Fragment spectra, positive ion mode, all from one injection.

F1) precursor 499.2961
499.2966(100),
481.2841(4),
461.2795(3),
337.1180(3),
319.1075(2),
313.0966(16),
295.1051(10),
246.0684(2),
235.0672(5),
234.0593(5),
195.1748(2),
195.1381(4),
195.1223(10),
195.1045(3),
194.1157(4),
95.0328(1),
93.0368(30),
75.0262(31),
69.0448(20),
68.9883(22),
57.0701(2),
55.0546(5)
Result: Mass differences fit H2O to 481.2841. Low-mass fragments fit 69.0448 C3H5N2+, 57.0701 C4H9+, 55.0546 C4H7+.

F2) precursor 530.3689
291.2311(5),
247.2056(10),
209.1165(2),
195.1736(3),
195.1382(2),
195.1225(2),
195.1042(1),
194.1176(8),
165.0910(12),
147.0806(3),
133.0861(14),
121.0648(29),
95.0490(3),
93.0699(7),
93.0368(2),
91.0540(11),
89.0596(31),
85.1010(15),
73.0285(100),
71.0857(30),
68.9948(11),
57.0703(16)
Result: [M+NH4]+ of C28H48O8; a weak lead is CCCCCCCCc1ccc(OCCOCCOCCOCCOCCOCCOCC=O)cc1 or something close to it. (p = 0.50).
Peak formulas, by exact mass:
  m/z 57.0703 C4H9+
  m/z 71.0857 C5H11+
  m/z 73.0285 C3H5O2+
  m/z 85.1010 C6H13+
  m/z 91.0540 C7H7+
  m/z 93.0699 C7H9+
  m/z 121.0648 C8H9O+
  m/z 165.0910 C10H13O2+
  m/z 194.1176 C11H16NO2+
  m/z 247.2056 C17H27O+
  m/z 291.2311 C19H31O2+

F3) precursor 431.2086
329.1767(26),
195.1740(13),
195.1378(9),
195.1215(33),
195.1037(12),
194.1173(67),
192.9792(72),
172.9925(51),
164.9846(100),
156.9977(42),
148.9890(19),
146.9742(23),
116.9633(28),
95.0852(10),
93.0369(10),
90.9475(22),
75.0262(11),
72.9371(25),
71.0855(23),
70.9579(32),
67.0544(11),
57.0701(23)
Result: Low-mass fragments fit 95.0852 C7H11+, 71.0855 C5H11+, 67.0544 C5H7+, 57.0701 C4H9+.

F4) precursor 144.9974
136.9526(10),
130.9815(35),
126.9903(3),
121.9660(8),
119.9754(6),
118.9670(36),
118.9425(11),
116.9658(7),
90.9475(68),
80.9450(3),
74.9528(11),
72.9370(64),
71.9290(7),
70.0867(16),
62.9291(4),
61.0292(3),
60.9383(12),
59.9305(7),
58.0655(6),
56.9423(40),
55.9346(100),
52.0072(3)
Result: Likely inorganic or metal-containing ion. (p = 0.80).

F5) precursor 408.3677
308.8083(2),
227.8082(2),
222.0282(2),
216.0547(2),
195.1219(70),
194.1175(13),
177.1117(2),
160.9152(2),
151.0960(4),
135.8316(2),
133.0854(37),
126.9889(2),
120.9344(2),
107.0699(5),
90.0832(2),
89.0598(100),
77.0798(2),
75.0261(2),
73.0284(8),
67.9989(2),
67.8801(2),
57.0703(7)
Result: [M+NH4]+ of C22H46O5; a weak lead is 2-[2-[2-(2-tetradecoxyethoxy)ethoxy]ethoxy]ethanol, CCCCCCCCCCCCCCOCCOCCOCCOCCO or something close to it. (p = 0.62).
Peak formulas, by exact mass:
  m/z 57.0703 C4H9+
  m/z 73.0284 C3H5O2+
  m/z 107.0699 C4H11O3+
  m/z 151.0960 C6H15O4+
  m/z 195.1219 C8H19O5+
Possible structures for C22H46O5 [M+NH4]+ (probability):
  2-[2-[2-(2-tetradecoxyethoxy)ethoxy]ethoxy]ethanol, CCCCCCCCCCCCCCOCCOCCOCCOCCO, p=0.62
  none of these, p=0.38

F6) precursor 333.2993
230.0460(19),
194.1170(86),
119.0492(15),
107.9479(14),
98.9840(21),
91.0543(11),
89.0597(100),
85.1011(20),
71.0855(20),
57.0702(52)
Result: [M+H]+ of C19H40O4; a weak lead is 2-[2-(2-tridecoxyethoxy)ethoxy]ethanol, CCCCCCCCCCCCCOCCOCCOCCO or something close to it. (p = 0.60).
Peak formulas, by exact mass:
  m/z 57.0702 C4H9+
  m/z 71.0855 C5H11+
  m/z 85.1011 C6H13+
  m/z 91.0543 C7H7+
Possible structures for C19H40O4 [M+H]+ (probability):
  2-[2-(2-tridecoxyethoxy)ethoxy]ethanol, CCCCCCCCCCCCCOCCOCCOCCO, p=0.60
  none of these, p=0.40

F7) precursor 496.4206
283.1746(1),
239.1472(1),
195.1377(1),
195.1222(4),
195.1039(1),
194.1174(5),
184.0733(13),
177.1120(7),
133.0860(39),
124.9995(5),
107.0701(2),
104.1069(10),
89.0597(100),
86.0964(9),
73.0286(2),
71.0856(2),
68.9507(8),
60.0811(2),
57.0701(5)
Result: Tentative composition C26H58NO7+. The call may need more than this one scan. (p = 0.58).
Peak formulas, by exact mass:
  m/z 57.0701 C4H9+
  m/z 194.1174 C11H16NO2+
Possible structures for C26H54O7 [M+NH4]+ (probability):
  3,6,9,12,15,18-Hexaoxadotriacontan-1-ol, CCCCCCCCCCCCCCOCCOCCOCCOCCOCCOCCO, p=0.15
  CCCCCCCCCCCCC(C)OCCOCCOCCOCCOCCOCCO (in silico), p=0.03
  none of these, p=0.82

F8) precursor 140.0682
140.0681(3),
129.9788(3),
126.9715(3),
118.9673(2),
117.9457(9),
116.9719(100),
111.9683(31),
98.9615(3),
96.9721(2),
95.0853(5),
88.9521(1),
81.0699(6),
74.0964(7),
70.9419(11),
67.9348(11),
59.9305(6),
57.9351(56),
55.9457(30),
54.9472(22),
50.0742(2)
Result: Not annotated.

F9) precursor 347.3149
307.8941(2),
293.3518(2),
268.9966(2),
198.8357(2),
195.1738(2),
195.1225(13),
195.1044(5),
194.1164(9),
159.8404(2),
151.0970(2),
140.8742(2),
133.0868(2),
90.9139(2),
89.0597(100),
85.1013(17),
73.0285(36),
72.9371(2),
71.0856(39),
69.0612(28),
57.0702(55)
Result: [M+H]+ of C20H42O4; a weak lead is 2-[2-(2-tetradecoxyethoxy)ethoxy]ethanol, CCCCCCCCCCCCCCOCCOCCOCCO or something close to it. (p = 0.66).
Peak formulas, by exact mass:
  m/z 57.0702 C4H9+
  m/z 71.0856 C5H11+
  m/z 73.0285 C3H5O2+
  m/z 85.1013 C6H13+
Possible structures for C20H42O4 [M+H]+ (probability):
  2-[2-(2-tetradecoxyethoxy)ethoxy]ethanol, CCCCCCCCCCCCCCOCCOCCOCCO, p=0.66
  none of these, p=0.34

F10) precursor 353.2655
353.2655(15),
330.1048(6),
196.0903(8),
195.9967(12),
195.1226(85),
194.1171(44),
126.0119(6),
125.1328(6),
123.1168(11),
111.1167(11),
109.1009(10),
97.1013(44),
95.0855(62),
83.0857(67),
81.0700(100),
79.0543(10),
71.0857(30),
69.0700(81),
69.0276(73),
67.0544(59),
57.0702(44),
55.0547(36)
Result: Low-mass fragments fit 125.1328 C9H17+, 123.1168 C9H15+, 111.1167 C8H15+, 109.1009 C8H13+, 97.1013 C7H13+, 95.0855 C7H11+, 83.0857 C6H11+, 81.0700 C6H9+, 79.0543 C6H7+, 71.0857 C5H11+, 69.0700 C5H9+, 67.0544 C5H7+, 57.0702 C4H9+, 55.0547 C4H7+.

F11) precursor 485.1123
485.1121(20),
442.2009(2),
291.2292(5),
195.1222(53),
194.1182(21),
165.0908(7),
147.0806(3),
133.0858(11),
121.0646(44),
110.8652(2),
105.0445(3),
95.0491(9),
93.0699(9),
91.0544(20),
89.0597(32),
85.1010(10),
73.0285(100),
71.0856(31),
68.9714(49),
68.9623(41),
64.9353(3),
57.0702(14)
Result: Low-mass fragments fit 133.0858 C6H13O3+, 95.0491 C6H7O+, 93.0699 C7H9+, 91.0544 C7H7+, 89.0597 C4H9O2+, 85.1010 C6H13+, 73.0285 C3H5O2+, 71.0856 C5H11+, 57.0702 C4H9+.

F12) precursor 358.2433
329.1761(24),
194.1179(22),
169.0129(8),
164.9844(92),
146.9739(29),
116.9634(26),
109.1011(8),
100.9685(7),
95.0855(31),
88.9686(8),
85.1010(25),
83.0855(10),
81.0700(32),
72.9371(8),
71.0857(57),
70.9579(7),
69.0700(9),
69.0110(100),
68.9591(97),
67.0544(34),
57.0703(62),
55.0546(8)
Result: Low-mass fragments fit 109.1011 C8H13+, 95.0855 C7H11+, 85.1010 C6H13+, 83.0855 C6H11+, 81.0700 C6H9+, 71.0857 C5H11+, 69.0700 C5H9+, 67.0544 C5H7+, 57.0703 C4H9+, 55.0546 C4H7+.

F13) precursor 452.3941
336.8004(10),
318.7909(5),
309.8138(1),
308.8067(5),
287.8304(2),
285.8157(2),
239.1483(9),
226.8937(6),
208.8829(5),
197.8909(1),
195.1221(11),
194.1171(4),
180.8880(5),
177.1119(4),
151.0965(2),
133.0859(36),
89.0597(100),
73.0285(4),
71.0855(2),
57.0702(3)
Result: [M+NH4]+ of C24H50O6; probably CCCCCCCCCCCCCCOCCOCCOCCOCCOCCO or a near isomer. (p = 0.72).
Peak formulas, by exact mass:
  m/z 195.1221 C8H19O5+
  m/z 239.1483 C10H23O6+
Possible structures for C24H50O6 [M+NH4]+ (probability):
  CCCCCCCCCCCCCCOCCOCCOCCOCCOCCO, p=0.72
  none of these, p=0.28

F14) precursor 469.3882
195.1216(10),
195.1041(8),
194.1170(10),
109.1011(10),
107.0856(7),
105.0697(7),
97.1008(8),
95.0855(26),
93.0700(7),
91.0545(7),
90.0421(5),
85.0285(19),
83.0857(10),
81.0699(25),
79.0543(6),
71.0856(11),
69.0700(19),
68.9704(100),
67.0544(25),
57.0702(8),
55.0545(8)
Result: Low-mass fragments fit 109.1011 C8H13+, 107.0856 C8H11+, 105.0697 C8H9+, 97.1008 C7H13+, 95.0855 C7H11+, 93.0700 C7H9+, 91.0545 C7H7+, 85.0285 C4H5O2+, 83.0857 C6H11+, 81.0699 C6H9+, 79.0543 C6H7+, 71.0856 C5H11+, 69.0700 C5H9+, 67.0544 C5H7+, 57.0702 C4H9+, 55.0545 C4H7+.

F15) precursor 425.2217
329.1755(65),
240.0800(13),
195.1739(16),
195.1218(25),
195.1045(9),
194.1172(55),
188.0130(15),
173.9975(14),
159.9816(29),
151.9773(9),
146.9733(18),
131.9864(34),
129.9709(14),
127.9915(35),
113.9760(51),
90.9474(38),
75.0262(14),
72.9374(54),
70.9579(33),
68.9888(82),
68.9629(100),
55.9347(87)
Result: Unassigned.

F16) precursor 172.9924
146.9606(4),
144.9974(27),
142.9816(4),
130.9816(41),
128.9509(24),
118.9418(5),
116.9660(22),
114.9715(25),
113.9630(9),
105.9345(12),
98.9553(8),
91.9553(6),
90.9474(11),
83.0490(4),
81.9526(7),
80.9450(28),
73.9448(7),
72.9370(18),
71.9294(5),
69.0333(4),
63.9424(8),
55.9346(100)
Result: Likely inorganic or metal-containing ion. (p = 0.80).

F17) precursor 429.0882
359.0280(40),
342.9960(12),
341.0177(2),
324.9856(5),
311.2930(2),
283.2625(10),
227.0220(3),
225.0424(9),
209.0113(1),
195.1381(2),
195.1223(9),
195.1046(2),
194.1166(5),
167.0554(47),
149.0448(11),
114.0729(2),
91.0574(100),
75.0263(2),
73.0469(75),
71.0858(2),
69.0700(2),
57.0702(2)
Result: Likely siloxane background ion. (p = 0.95).

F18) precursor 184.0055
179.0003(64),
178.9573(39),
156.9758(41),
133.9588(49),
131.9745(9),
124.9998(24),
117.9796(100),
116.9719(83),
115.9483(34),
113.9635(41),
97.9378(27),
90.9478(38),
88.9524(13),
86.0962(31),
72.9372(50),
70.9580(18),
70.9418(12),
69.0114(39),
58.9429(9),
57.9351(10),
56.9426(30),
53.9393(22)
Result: Likely inorganic or metal-containing ion. (p = 0.65).

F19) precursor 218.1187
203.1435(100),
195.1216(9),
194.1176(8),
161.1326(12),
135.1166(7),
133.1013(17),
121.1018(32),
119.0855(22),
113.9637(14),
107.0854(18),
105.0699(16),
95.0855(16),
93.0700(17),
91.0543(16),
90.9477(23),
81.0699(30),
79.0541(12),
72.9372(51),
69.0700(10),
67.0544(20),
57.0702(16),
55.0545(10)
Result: Low-mass fragments fit 135.1166 C10H15+, 133.1013 C10H13+, 121.1018 C9H13+, 119.0855 C9H11+, 107.0854 C8H11+, 105.0699 C8H9+, 95.0855 C7H11+, 93.0700 C7H9+, 91.0543 C7H7+, 81.0699 C6H9+, 79.0541 C6H7+, 69.0700 C5H9+, 67.0544 C5H7+, 57.0702 C4H9+, 55.0545 C4H7+.

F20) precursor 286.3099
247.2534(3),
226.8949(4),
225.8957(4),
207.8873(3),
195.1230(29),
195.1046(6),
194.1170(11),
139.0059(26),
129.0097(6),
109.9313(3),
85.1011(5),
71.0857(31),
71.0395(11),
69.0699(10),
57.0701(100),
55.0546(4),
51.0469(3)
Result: Tentative composition C18H40NO+. (p = 0.75).
Peak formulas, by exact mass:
  m/z 55.0546 C4H7+
  m/z 57.0701 C4H9+
  m/z 69.0699 C5H9+
  m/z 71.0857 C5H11+
  m/z 85.1011 C6H13+

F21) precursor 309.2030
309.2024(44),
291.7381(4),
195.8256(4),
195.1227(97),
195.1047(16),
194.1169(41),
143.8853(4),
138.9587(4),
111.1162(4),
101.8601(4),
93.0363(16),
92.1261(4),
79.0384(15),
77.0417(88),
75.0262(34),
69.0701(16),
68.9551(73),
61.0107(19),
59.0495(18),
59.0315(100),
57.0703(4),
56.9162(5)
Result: Low-mass fragments fit 79.0384 C2H7O3+, 69.0701 C5H9+, 59.0495 C3H7O+.

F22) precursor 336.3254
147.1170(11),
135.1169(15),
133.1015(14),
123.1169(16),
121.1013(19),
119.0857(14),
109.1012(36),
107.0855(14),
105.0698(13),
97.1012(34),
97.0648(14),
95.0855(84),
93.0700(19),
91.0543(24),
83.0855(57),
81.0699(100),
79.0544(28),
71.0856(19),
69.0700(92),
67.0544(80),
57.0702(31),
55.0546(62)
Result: A weak lead: FA 22:2 amide, C22H41NO, [M+H]+. (p = 0.61).
Peak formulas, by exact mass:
  m/z 55.0546 C4H7+
  m/z 57.0702 C4H9+
  m/z 67.0544 C5H7+
  m/z 69.0700 C5H9+
  m/z 71.0856 C5H11+
  m/z 79.0544 C6H7+
  m/z 81.0699 C6H9+
  m/z 83.0855 C6H11+
  m/z 91.0543 C7H7+
  m/z 93.0700 C7H9+
  m/z 95.0855 C7H11+
  m/z 97.0648 C6H9O+
  m/z 97.1012 C7H13+
  m/z 105.0698 C8H9+
  m/z 107.0855 C8H11+
  m/z 109.1012 C8H13+
  m/z 119.0857 C9H11+
  m/z 121.1013 C9H13+
  m/z 123.1169 C9H15+
  m/z 133.1015 C10H13+
  m/z 135.1169 C10H15+
  m/z 147.1170 C11H15+
